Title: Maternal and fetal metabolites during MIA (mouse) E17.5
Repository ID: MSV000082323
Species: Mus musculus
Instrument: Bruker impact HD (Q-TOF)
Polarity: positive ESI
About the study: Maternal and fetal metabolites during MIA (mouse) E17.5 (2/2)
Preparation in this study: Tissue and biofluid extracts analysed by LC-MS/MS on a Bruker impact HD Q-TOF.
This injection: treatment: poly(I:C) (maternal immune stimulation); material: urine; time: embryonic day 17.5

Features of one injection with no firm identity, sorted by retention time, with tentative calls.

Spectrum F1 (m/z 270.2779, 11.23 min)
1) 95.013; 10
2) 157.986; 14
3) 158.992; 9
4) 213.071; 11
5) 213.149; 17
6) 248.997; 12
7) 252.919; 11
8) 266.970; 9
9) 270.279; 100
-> Ion formula probably C17H36NO+. A better scan would help confirm this.

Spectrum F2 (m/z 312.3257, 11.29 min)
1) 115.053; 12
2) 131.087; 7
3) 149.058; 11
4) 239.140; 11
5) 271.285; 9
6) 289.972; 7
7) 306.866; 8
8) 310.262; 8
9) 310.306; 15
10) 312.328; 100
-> Ion formula probably C20H42NO+. A better scan would help confirm this.

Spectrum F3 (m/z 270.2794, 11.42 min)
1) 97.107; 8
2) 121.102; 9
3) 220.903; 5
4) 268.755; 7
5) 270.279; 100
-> Ion formula probably C17H36NO+.

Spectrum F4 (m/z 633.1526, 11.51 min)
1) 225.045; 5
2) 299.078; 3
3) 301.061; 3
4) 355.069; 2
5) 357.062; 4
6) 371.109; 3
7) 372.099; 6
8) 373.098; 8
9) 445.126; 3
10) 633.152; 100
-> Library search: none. No confident formula.

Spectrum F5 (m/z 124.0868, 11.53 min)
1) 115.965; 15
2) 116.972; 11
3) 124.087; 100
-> Ion formula probably C6H10N3+. A better scan would help confirm this.

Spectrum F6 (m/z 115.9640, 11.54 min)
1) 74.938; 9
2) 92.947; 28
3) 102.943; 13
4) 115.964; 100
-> Reads as inorganic or metal-containing ion. A better scan would help confirm this.

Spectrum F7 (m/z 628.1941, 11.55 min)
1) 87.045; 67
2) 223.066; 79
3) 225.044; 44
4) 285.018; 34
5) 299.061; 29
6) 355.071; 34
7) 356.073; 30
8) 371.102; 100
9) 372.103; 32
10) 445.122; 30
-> Reads as siloxane background ion. A better scan would help confirm this.

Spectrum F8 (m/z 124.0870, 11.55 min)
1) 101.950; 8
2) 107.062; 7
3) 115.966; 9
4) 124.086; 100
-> C6H10N3+; most likely C6H9N3 as [M+H]+. No structure assigned.
